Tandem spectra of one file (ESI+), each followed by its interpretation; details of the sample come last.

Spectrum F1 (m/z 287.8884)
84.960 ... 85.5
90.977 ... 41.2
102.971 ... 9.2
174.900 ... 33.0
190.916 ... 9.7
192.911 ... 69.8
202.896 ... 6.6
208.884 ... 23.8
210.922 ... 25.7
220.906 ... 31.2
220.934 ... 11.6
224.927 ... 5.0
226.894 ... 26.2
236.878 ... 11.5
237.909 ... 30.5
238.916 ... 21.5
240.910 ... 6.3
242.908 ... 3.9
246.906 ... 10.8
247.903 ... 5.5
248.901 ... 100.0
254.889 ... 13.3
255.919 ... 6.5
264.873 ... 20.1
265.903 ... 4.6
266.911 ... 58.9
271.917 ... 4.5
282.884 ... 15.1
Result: Likely inorganic or metal-containing ion. (p = 0.80). Observed at 0.2 min.

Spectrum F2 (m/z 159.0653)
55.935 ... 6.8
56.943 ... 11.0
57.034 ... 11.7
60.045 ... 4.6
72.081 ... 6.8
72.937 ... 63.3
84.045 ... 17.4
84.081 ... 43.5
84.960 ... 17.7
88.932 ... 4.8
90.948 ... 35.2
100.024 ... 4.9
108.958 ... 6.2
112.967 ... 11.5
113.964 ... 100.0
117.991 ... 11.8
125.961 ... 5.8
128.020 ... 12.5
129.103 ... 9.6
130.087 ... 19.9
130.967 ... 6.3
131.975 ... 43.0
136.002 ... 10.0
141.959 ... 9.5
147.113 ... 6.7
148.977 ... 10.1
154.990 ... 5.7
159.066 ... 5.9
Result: By mass alone: 84.045 C4H6NO+, 57.034 C3H5O+. Possible markers: 84.045 (glutamate or glutamine fragment). No formula scored well. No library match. Observed at 0.2 min.

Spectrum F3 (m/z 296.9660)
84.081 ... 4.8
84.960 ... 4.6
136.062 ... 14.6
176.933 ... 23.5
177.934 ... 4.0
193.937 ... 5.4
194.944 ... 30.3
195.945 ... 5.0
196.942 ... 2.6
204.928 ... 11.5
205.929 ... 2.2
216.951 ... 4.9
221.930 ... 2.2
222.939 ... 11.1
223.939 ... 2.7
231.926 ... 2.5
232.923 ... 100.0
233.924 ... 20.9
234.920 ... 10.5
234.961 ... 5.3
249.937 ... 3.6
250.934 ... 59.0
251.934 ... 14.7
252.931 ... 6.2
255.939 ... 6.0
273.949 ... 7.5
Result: Likely inorganic or metal-containing ion. (p = 0.80). Observed at 0.2 min.

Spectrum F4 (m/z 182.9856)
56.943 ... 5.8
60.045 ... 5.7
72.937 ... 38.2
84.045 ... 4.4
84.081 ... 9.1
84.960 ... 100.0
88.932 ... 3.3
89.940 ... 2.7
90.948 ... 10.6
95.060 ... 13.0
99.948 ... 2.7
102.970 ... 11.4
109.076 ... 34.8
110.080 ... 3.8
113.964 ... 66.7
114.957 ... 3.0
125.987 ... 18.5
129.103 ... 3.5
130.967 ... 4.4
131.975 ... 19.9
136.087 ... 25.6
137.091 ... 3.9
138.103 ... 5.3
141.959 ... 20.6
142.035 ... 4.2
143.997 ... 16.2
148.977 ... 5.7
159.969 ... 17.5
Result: Likely inorganic or metal-containing ion. A better scan would help confirm this. (p = 0.78). Observed at 0.2 min.

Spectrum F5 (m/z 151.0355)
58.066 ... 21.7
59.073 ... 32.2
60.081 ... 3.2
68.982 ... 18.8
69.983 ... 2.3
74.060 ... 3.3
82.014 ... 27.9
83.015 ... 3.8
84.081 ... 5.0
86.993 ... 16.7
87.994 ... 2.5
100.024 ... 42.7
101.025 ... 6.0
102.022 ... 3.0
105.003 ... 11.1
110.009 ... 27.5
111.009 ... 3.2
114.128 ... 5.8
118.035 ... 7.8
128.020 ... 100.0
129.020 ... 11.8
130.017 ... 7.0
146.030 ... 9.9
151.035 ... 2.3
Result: Likely magnesium adduct ion: MgC5H7N2O2+. (p = 0.79). Observed at 0.2 min.

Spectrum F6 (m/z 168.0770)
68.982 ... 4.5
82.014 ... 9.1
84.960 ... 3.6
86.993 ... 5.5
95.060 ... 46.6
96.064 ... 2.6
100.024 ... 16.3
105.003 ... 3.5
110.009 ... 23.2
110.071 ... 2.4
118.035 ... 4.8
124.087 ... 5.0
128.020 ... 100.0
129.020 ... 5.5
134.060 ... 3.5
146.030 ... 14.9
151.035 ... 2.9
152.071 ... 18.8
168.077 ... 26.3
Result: Composition C7H10N3O2+; not identified further. Some main peaks are unassigned, so the spectrum may be mixed. Observed at 0.2 min.

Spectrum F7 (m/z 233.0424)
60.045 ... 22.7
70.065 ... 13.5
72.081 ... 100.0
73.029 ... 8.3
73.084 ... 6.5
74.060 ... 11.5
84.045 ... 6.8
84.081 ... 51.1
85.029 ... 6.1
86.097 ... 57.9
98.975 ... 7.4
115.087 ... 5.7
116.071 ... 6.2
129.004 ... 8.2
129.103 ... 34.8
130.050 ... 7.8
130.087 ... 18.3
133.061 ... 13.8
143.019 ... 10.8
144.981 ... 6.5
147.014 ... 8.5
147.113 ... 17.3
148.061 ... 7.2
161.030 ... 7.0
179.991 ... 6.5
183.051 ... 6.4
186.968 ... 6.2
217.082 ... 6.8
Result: By mass alone: 130.050 C5H8NO3+, 116.071 C5H10NO2+, 85.029 C4H5O2+, 84.081 C5H10N+, 84.045 C4H6NO+, 74.060 C3H8NO+, 73.029 C3H5O2+, 72.081 C4H10N+, 70.065 C4H8N+, 60.045 C2H6NO+. Possible markers: 84.081 (lysine or pipecolate immonium). No formula scored well. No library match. Observed at 0.3 min.

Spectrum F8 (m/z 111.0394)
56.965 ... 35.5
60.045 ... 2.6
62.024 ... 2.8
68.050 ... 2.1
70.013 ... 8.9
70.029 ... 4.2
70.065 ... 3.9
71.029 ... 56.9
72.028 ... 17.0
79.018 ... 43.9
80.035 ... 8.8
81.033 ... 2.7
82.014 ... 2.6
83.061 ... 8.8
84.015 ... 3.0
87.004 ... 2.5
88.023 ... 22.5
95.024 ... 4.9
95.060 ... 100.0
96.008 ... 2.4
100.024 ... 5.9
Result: No formula scored well. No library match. Observed at 0.3 min.

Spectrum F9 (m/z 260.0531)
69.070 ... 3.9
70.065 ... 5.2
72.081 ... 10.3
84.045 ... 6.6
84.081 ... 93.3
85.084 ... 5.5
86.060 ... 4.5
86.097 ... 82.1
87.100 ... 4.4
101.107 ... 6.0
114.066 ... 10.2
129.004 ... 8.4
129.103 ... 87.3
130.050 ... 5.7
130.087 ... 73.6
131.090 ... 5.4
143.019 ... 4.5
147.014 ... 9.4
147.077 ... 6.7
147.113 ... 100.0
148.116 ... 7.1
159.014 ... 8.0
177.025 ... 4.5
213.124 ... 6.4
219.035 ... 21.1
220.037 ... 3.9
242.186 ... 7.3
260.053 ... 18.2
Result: Ion formula probably C8H15KNO6+. Another ion of the same compound would help confirm this. (p = 0.89). Observed at 0.3 min.
Peaks:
- 70.065: C4H8N+ (C4H7KO6 lost)
- 72.081: C4H10N+ (C4H5KO6 lost)
- 84.045: C4H6NO+ (C4H9KO5 lost)
- 84.081: C5H10N+ (C3H5KO6 lost)
- 86.060: C4H8NO+ (C4H7KO5 lost)
- 86.097: C5H12N+ (C3H3KO6 lost)
- 130.050: C5H8NO3+ (C3H7KO3 lost)
- 130.087: C6H12NO2+ (C2H3KO4 lost)
- 260.053: C8H15KNO6+ precursor

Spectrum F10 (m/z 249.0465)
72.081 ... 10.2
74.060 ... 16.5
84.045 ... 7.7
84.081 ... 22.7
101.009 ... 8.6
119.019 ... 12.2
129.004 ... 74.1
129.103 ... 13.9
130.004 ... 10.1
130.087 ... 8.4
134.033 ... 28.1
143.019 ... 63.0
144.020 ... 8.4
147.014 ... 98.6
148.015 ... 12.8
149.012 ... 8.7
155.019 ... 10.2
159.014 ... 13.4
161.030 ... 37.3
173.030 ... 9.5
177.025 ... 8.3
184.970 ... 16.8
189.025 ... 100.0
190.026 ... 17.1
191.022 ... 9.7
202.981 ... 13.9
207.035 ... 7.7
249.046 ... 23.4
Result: Neutral losses: C2H4O2 to 189.025. By mass alone: 84.045 C4H6NO+, 74.060 C3H8NO+. No formula scored well. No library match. Observed at 0.3 min.

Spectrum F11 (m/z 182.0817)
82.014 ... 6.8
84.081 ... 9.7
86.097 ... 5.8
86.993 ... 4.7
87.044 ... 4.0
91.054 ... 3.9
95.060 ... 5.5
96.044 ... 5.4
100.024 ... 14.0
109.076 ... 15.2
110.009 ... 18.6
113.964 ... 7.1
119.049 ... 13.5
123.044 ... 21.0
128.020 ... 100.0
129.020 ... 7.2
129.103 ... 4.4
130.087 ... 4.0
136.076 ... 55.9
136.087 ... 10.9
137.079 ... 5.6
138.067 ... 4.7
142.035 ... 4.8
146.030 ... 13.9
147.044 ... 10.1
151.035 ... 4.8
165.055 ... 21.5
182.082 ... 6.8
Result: Likely Tyrosine, NC(Cc1ccc(O)cc1)C(=O)O (C9H11NO3, [M+H]+). Some main peaks are unassigned, so the spectrum may be mixed. Observed at 0.3 min.

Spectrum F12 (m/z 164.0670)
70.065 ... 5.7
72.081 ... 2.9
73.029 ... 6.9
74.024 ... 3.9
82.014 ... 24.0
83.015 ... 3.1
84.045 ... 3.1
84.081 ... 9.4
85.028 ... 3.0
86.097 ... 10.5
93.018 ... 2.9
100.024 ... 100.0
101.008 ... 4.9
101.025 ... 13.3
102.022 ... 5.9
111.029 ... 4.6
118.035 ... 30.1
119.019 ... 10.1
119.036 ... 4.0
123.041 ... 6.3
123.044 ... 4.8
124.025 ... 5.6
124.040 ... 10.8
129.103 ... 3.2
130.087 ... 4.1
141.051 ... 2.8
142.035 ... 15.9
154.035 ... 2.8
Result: Likely magnesium adduct ion: MgC6H10N3O+. A better scan would help confirm this. (p = 0.85). Observed at 0.3 min.

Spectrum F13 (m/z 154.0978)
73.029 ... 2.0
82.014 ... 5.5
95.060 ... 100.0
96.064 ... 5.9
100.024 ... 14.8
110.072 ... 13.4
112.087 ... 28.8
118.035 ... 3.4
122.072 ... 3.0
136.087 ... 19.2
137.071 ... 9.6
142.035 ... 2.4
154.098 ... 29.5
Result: Likely N-Acetylhistamine, CC(=O)NCCc1c[nH]cn1 (C7H11N3O, [M+H]+). (p = 0.72). Observed at 0.3 min.
Peaks:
- 95.060: C5H7N2+ from *CCc1c[nH]cn1
- 110.072: C5H8N3+ (C2H4O lost)
- 112.087: C5H10N3+ (C2H2O lost)
- 136.087: C7H10N3+ (H2O lost)
- 137.071: C7H9N2O+ (NH3 lost)
- 154.098: C7H12N3O+ precursor
Structure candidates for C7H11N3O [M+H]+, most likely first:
- N-Acetylhistamine, CC(=O)NCCc1c[nH]cn1, p=0.72
- not listed, p=0.28

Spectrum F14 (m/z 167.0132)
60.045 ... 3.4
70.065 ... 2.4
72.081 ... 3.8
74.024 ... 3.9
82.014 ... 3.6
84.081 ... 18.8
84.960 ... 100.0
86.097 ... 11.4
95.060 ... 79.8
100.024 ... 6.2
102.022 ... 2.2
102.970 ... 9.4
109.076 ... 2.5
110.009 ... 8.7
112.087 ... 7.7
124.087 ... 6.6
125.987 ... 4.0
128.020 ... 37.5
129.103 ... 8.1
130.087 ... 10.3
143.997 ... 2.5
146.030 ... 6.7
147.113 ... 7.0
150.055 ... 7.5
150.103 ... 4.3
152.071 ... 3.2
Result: Likely inorganic or metal-containing ion. A better scan would help confirm this. (p = 0.78). Observed at 0.3 min.

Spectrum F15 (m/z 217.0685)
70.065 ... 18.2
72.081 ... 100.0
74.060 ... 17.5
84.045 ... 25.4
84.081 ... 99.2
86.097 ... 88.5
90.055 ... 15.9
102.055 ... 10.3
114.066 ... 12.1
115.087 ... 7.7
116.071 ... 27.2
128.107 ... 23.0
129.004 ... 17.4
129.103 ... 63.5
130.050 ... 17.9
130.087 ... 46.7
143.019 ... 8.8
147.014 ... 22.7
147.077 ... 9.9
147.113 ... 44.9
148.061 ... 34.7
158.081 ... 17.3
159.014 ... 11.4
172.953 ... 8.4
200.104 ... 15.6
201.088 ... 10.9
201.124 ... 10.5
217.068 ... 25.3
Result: By mass alone: 148.061 C5H10NO4+, 147.077 C5H11N2O3+, 114.066 C4H8N3O+, 84.045 C4H6NO+, 74.060 C3H8NO+, 70.065 C4H8N+. Possible markers: 84.045 (glutamate or glutamine fragment), 70.065 (proline immonium). No formula scored well. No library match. Observed at 0.3 min.

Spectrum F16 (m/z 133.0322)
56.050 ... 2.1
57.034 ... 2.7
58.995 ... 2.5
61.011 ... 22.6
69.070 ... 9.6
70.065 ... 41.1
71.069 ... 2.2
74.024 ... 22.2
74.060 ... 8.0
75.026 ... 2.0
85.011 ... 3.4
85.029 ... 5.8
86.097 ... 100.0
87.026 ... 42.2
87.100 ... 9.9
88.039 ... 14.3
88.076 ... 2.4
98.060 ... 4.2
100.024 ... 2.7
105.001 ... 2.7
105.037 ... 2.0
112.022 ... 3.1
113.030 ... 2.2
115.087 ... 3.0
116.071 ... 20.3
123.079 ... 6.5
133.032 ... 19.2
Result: Neutral losses: CH2O2 to 87.026. By mass alone: 85.029 C4H5O2+, 69.070 C5H9+. No formula scored well. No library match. Observed at 0.3 min.

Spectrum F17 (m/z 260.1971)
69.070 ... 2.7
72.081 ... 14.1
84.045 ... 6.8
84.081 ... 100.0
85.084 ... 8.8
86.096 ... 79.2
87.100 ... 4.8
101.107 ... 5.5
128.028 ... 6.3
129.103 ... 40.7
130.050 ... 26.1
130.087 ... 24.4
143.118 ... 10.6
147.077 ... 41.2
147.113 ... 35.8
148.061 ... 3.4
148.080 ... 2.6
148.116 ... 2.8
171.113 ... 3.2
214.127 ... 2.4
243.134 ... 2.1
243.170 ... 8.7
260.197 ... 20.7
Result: [M+H]+ of C12H25N3O3; probably H-Lys-Leu-OH, CC(C)CC(NC(=O)C(N)CCCCN)C(=O)O or a near isomer. Likely class: Carboxylic acids and derivatives. (p = 0.74). Observed at 0.4 min.
Peaks:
- 72.081: C4H10N+ (C8H16N2O3 lost)
- 84.045: C4H6NO+ (C8H20N2O2 lost)
- 84.081: C5H10N+ (C7H16N2O3 lost)
- 86.096: C5H12N+ (C7H14N2O3 lost)
- 101.107: C5H13N2+ (C7H13NO3 lost)
- 129.103: C6H13N2O+ (C6H13NO2 lost)
- 130.050: C5H8NO3+ (C7H18N2 lost)
- 130.087: C6H12NO2+ (C6H14N2O lost)
- 143.118: C7H15N2O+ (C5H11NO2 lost)
- 147.077: C5H11N2O3+ (C7H15N lost)
- 147.113: C6H15N2O2+ (C6H11NO lost)
- 243.170: C12H23N2O3+ (NH3 lost)
- 260.197: C12H26N3O3+ precursor
Structure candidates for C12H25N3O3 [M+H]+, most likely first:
- Lysyl-Isoleucine, CCC(C)C(NC(=O)C(N)CCCCN)C(=O)O, p=0.09
- isoleucyl-lysine, CCC(C)C(N)C(=O)NC(CCCCN)C(=O)O, p=0.05
- H-Lys-Leu-OH, CC(C)CC(NC(=O)C(N)CCCCN)C(=O)O, p=0.05
- 6-amino-2-(2-aminohexanoylamino)hexanoic acid, CCCCC(N)C(=O)NC(CCCCN)C(=O)O, p=0.03
- not listed, p=0.78

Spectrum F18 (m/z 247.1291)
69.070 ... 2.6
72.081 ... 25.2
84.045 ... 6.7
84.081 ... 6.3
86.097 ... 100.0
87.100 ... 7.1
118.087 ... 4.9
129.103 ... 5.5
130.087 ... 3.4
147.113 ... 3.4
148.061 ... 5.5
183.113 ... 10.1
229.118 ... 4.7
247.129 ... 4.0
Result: Ion C10H19N2O5+, likely [M+H]+ of C10H18N2O5; structure open. Likely class: Carboxylic acids and derivatives. (p = 1.00). Observed at 0.4 min.
Peaks:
- 72.081: C4H10N+ (C6H9NO5 lost)
- 84.045: C4H6NO+ (C6H13NO4 lost)
- 84.081: C5H10N+ (C5H9NO5 lost)
- 86.097: C5H12N+ (C5H7NO5 lost)
- 118.087: C5H12NO2+ (C5H7NO3 lost)
- 129.103: C6H13N2O+ (C4H6O4 lost)
- 148.061: C5H10NO4+ (C5H9NO lost)
- 183.113: C9H15N2O2+ (CH2O2 + H2O lost)
- 229.118: C10H17N2O4+ (H2O lost)
- 247.129: C10H19N2O5+ precursor
Structure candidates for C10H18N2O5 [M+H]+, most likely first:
- Ile-Asp, CCC(C)C(N)C(=O)NC(CC(=O)O)C(=O)O, p=0.13
- Leu-Asp, CC(C)CC(N)C(=O)NC(CC(=O)O)C(=O)O, p=0.11
- Asp-Ile, CCC(C)C(NC(=O)C(N)CC(=O)O)C(=O)O, p=0.07
- not listed, p=0.69

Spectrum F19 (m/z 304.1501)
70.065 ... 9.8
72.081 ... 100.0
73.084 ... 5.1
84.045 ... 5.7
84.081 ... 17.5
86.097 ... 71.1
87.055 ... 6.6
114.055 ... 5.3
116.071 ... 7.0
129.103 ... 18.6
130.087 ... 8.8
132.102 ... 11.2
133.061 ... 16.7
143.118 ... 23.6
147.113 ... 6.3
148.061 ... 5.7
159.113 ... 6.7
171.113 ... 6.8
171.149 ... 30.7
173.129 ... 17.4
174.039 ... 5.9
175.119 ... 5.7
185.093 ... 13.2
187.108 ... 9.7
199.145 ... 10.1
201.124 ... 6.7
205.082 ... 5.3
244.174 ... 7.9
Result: Tentatively Val-Gly-Glu, CC(C)C(N)C(=O)NCC(=O)NC(CCC(=O)O)C(=O)O or a related isomer (C12H21N3O6, [M+H]+). (p = 0.51). Observed at 0.4 min.
Peaks:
- 70.065: C4H8N+
- 72.081: C4H10N+
- 84.045: C4H6NO+
- 84.081: C5H10N+
- 86.097: C5H12N+
- 87.055: C3H7N2O+
- 114.055: C5H8NO2+ (C7H14N2O4 lost)
- 116.071: C5H10NO2+ (C7H12N2O4 lost)
- 129.103: C6H13N2O+ (C6H9NO5 lost)
- 130.087: C6H12NO2+ (C6H10N2O4 lost)
- 132.102: C6H14NO2+ (C6H8N2O4 lost)
- 133.061: C4H9N2O3+ (C8H13NO3 lost)
- 143.118: C7H15N2O+ (C5H7NO5 lost)
- 147.113: C6H15N2O2+ (C6H7NO4 lost)
- 148.061: C5H10NO4+ (C7H12N2O2 lost)
- 159.113: C7H15N2O2+ (C5H7NO4 lost)
- 171.113: C8H15N2O2+ (C4H7NO4 lost)
- 171.149: C9H19N2O+ (C3H3NO5 lost)
- 173.129: C8H17N2O2+ (C4H5NO4 lost)
- 185.093: C8H13N2O3+ (C4H9NO3 lost)
- 187.108: C8H15N2O3+ (C4H7NO3 lost)
- 199.145: C10H19N2O2+ (C2H3NO4 lost)
- 201.124: C9H17N2O3+ (C3H5NO3 lost)
- 205.082: C7H13N2O5+ (C5H9NO lost)
Structure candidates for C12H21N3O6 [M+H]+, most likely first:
- Val-Gly-Glu, CC(C)C(N)C(=O)NCC(=O)NC(CCC(=O)O)C(=O)O, p=0.43
- Gly-Val-Glu, CC(C)C(NC(=O)CN)C(=O)NC(CCC(=O)O)C(=O)O, p=0.03
- not listed, p=0.54

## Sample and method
Source: Mus musculus
Acquired on: Q-Exactive
Genotype: Apoe knockout
Material: feces
Project: ApoEKO IHC mousegut
